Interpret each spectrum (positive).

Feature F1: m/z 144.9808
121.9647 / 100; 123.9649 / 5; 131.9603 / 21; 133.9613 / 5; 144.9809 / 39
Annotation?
Likely inorganic or metal-containing ion. Confidence 0.80. Elutes at 12.8 min.

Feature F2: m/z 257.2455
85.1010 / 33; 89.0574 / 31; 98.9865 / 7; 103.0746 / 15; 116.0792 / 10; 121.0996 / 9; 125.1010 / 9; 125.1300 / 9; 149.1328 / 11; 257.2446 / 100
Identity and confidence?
Ion formula probably C16H33O2+. Elutes at 10.1 min.

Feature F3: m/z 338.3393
83.0828 / 6; 97.1014 / 7 C7H13+; 114.0904 / 5 C6H12NO+; 170.1544 / 5 C10H20NO+; 226.2169 / 9 C14H28NO+; 268.2589 / 6; 303.3031 / 9 C22H39+; 321.3169 / 23 C22H41O+; 322.3214 / 5; 338.3385 / 100 C22H44NO+ precursor
Which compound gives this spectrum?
Ion C22H44NO+, likely [M+H]+ of C22H43NO; structure open. Confidence 0.88. Elutes at 11.4 min.

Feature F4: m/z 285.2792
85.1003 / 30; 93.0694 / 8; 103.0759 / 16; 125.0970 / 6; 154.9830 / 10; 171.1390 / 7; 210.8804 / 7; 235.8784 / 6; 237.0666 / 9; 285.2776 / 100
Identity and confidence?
Ion formula probably C18H37O2+. Elutes at 11.1 min.

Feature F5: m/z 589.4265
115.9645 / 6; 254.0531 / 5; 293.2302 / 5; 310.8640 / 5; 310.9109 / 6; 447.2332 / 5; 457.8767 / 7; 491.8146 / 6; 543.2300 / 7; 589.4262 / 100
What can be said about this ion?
Ion formula probably C30H62NaO9+. This ion alone may not settle the call. Elutes at 9.6 min.

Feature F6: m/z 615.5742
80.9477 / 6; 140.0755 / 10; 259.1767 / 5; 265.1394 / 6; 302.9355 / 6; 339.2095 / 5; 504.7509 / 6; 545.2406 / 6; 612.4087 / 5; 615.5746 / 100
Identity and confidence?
Ion formula probably C38H76N2NaO2+. This ion alone may not settle the call. Elutes at 13.1 min.

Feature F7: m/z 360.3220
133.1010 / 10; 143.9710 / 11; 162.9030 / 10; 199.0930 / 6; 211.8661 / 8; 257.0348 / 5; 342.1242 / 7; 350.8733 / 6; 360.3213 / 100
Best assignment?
Ion formula probably C22H43NNaO+. This ion alone may not settle the call. Elutes at 11.4 min.

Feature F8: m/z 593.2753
431.1869 / 5; 447.2176 / 15 C29H27N4O+; 459.2153 / 6; 460.2246 / 21; 460.2741 / 5 C32H34N3+; 461.2202 / 11; 505.2203 / 10 C31H29N4O3+; 533.2554 / 19 C33H33N4O3+; 534.2535 / 9; 593.2759 / 100 C35H37N4O5+ precursor
What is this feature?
Ion formula probably C35H37N4O5+. Confidence 0.75. Elutes at 10.0 min.

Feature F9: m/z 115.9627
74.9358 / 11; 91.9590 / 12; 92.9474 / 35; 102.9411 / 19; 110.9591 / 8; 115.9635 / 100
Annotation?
Likely inorganic or metal-containing ion. A better scan would help confirm this. Confidence 0.74. Elutes at 12.5 min.

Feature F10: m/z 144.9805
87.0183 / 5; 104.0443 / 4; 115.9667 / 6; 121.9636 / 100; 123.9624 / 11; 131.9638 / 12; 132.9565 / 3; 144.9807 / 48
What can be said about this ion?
Likely inorganic or metal-containing ion. Confidence 0.80. Elutes at 10.2 min.

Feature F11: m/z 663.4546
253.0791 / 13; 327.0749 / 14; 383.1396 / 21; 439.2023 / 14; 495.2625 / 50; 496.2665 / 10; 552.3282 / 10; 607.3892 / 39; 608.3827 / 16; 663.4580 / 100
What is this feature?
Ion C42H64O4P+, likely [M+H]+ of C42H63O4P; structure open. Elutes at 11.5 min.

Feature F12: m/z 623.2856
212.1260 / 5; 311.1167 / 5 C21H15N2O+; 462.1898 / 5 C27H28NO6+; 474.2077 / 6; 503.2398 / 5; 515.2635 / 9; 549.2568 / 5; 550.2533 / 7 C35H36NO5+; 605.2686 / 19; 623.2902 / 100 C36H39N4O6+ precursor
What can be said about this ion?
Ion formula probably C36H39N4O6+. Confidence 0.53. Elutes at 10.1 min.
Structure candidates for C36H38N4O6 [M+H]+, most likely first: COC(=O)CCC1=C(C)C2=NC1=CC1=NC(=CC3=NC(=Cc4[nH]c(c(=C(C)O)c4C)=C2)C(C(C)=O)=C3C)C(C)=C1CCC(=O)OC (0.14); something else (0.86)

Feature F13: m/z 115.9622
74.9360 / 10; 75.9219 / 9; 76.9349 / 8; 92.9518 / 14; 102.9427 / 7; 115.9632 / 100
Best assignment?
Likely inorganic or metal-containing ion. A better scan would help confirm this. Confidence 0.67. Elutes at 12.8 min.

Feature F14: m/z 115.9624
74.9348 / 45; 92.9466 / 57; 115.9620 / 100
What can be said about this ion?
Likely inorganic or metal-containing ion. A better scan would help confirm this. Confidence 0.76. Elutes at 11.7 min.

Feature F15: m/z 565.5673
281.2915 / 12; 282.2787 / 100 C18H36NO+; 283.2822 / 17; 299.3040 / 17 C18H39N2O+; 309.3267 / 22 C20H41N2+; 310.3091 / 83 C20H40NO+; 311.3131 / 21; 327.3363 / 17 C20H43N2O+; 328.3395 / 4; 565.5664 / 94 C36H73N2O2+ precursor
Identity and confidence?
[M+H]+ of C36H72N2O2; probably N-[2-(hexadecanoylamino)ethyl]octadecanamide, CCCCCCCCCCCCCCCCCC(=O)NCCNC(=O)CCCCCCCCCCCCCCC or a near isomer. Confidence 0.73. Elutes at 13.1 min.
Structure candidates for C36H72N2O2 [M+H]+, most likely first: N-[2-(hexadecanoylamino)ethyl]octadecanamide, CCCCCCCCCCCCCCCCCC(=O)NCCNC(=O)CCCCCCCCCCCCCCC (0.73); something else (0.27)

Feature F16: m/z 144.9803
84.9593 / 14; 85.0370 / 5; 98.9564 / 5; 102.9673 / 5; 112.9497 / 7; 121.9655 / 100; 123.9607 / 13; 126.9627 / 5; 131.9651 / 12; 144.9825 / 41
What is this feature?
Likely inorganic or metal-containing ion. Confidence 0.80. Elutes at 9.2 min.

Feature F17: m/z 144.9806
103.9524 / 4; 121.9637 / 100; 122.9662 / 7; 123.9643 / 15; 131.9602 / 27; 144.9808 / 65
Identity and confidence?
Likely inorganic or metal-containing ion. Confidence 0.80. Elutes at 10.8 min.

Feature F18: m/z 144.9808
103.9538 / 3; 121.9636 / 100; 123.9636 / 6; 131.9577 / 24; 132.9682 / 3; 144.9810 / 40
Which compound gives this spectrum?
Likely inorganic or metal-containing ion. Confidence 0.80. Elutes at 11.2 min.

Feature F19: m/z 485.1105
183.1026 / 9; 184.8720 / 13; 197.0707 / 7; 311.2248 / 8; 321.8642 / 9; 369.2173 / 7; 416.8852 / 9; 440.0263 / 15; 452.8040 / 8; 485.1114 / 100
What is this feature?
Ion formula probably C23H21F3N2NaO3S+. This ion alone may not settle the call. Elutes at 9.3 min.

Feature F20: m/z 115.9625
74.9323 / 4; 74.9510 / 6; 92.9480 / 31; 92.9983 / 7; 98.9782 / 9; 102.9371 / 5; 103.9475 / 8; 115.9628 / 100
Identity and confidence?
Likely inorganic or metal-containing ion. A better scan would help confirm this. Confidence 0.59. Elutes at 10.8 min.

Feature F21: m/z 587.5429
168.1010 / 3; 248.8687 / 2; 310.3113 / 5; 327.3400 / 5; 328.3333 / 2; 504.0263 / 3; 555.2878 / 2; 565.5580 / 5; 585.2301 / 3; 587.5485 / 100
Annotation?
Ion formula probably C36H72N2NaO2+. This ion alone may not settle the call. Elutes at 13.1 min.

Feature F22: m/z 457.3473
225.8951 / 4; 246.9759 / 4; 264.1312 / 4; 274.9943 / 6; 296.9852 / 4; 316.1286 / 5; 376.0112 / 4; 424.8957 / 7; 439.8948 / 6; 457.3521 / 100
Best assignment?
Ion formula probably C24H50NaO6+. This ion alone may not settle the call. Elutes at 9.6 min.

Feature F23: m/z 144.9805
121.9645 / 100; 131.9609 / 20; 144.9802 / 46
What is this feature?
Likely inorganic or metal-containing ion. A better scan would help confirm this. Confidence 0.76. Elutes at 12.3 min.

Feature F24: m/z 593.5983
309.3176 / 8; 310.3099 / 100 C20H40NO+; 311.3106 / 18; 312.3039 / 5; 328.3433 / 5; 338.3396 / 6 C22H44NO+; 402.7541 / 5; 457.2241 / 6; 591.4841 / 5; 593.5980 / 60 C38H77N2O2+ precursor
Annotation?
Ion C38H77N2O2+, likely [M+H]+ of C38H76N2O2; structure open. A better scan would help confirm this. Confidence 0.71. Elutes at 13.1 min.
Structure candidates for C38H76N2O2 [M+H]+, most likely first: CCCCCCCCCCCCCCCCCC(=O)NCCNC(=O)CCCCCCCCCCCCCCCCC (0.25); CC(C)CCCCCCCCCCCCCCC(=O)NCCNC(=O)CCCCCCCCCCCCCCC(C)C (0.07); something else (0.68)

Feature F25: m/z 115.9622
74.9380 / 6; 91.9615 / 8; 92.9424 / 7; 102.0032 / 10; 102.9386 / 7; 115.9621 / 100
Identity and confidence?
Likely inorganic or metal-containing ion. A better scan would help confirm this. Confidence 0.70. Elutes at 11.3 min.

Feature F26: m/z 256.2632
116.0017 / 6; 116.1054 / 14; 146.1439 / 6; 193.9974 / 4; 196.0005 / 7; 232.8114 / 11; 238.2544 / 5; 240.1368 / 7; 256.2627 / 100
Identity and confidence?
Ion formula probably C16H34NO+. Elutes at 9.1 min.

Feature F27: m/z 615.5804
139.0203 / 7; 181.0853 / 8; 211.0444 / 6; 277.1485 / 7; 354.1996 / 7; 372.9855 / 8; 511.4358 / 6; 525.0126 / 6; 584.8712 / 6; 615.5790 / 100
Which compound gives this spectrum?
Ion formula probably C38H76N2NaO2+. This ion alone may not settle the call. Elutes at 13.0 min.

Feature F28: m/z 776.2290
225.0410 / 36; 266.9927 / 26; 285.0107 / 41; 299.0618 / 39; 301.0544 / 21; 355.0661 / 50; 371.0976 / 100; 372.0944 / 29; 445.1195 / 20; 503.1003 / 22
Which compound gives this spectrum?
Likely siloxane background ion. A better scan would help confirm this. Confidence 0.93. Elutes at 12.8 min.

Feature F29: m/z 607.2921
431.1935 / 9 C26H27N2O4+; 445.2094 / 9 C27H29N2O4+; 448.2189 / 8 C26H30N3O4+; 460.2302 / 12; 461.2379 / 11; 489.2375 / 10; 491.2369 / 10; 533.2514 / 15 C33H33N4O3+; 534.2806 / 9; 607.2932 / 100 C36H39N4O5+ precursor
What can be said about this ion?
Ion formula probably C36H39N4O5+. A better scan would help confirm this. Confidence 0.76. Elutes at 10.3 min.
Structure candidates for C36H38N4O5 [M+H]+, most likely first: C=CC1=C(C)C2=NC1=CC1=NC(=CC3=NC(=Cc4[nH]c(c(=C(C)O)c4C)=C2)C(C)=C3CCC(=O)OC)C(CCC(=O)OC)=C1C (0.15); C=CC1=C(C)C2=NC1=Cc1[nH]c(c(=C(C)O)c1C)=CC1=NC(=CC3=NC(=C2)C(C)=C3CCC(=O)OC)C(CCC(=O)OC)=C1C (0.13); C=Cc1c(C)c2cc3[nH]c(c(C)c3C=C)c(=O)c3nc(cc4[nH]c(cc1[nH]2)c(C)c4CCC(=O)OC)C(CCC(=O)OC)=C3C (0.08); C=Cc1c(C)c2cc3nc(cc4[nH]c(cc5nc(cc1[nH]2)C1(C)OC51C=C)c(C)c4CCC(=O)OC)C(CCC(=O)OC)=C3C (0.07); C=CC1=C(C)C2=NC1=CC1=C(O)C(C)(C=C)C(=CC3=NC(=CC4=NC(=C2)C(C)=C4CCC(=O)OC)C(CCC(=O)OC)=C3C)N1 (0.04); something else (0.53)

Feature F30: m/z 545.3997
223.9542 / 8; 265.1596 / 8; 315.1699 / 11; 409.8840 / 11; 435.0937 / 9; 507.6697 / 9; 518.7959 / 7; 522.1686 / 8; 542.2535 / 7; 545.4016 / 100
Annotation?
Ion formula probably C28H58NaO8+. This ion alone may not settle the call. Elutes at 9.6 min.

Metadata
Organism: Citrus sinensis
Instrument: maXis 4G
Preparation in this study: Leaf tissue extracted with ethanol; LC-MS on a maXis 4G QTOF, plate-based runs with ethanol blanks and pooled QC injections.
Material: leaf
Strain: Valencia orange
Extract: ethanol
Project: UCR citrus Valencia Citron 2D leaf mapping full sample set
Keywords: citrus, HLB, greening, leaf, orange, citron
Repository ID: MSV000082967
